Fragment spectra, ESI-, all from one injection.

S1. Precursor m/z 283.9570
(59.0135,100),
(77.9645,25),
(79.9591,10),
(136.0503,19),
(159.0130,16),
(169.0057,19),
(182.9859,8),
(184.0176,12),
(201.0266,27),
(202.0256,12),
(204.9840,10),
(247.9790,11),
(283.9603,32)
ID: [M-H]- of C6H8ClN3O4S2; probably 4-Amino-6-chloro-1,3-benzenedisulfonamide, Nc1cc(Cl)c(S(N)(=O)=O)cc1S(N)(=O)=O or a near isomer.
Annotated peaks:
- 247.9790 = C6H6N3O4S2-
- 204.9840 = C6H6ClN2O2S-
- 184.0176 = C6H6N3O2S-
- 136.0503 = C6H6N3O-
- 59.0135 = C2H3O2-
Chance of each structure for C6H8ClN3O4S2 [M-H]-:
- 4-Amino-6-chloro-1,3-benzenedisulfonamide, Nc1cc(Cl)c(S(N)(=O)=O)cc1S(N)(=O)=O: 47%
- 4-amino-5-chlorobenzene-1,3-disulfonamide, Nc1c(Cl)cc(S(N)(=O)=O)cc1S(N)(=O)=O: 3%
- other: 50%

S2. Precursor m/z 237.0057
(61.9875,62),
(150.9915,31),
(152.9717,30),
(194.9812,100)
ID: Reads as inorganic or metal-containing ion.

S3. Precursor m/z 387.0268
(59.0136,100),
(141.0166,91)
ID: Reads as salt cluster ion (C10H15O10Na4-).

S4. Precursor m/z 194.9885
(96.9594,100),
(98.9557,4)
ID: Reads as inorganic or metal-containing ion.

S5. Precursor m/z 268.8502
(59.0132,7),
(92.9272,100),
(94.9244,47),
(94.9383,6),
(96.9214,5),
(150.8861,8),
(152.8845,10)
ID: Reads as inorganic or metal-containing ion.

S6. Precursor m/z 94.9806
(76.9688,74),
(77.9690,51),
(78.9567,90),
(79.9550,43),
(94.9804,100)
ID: Likely formula CH4O3S ([M-H]-, ion CH3O3S-). Much of the strong signal is not assigned to this ion.

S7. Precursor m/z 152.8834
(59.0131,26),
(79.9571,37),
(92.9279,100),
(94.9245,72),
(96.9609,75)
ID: Reads as inorganic or metal-containing ion.

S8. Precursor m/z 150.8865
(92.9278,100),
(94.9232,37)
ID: Reads as inorganic or metal-containing ion.
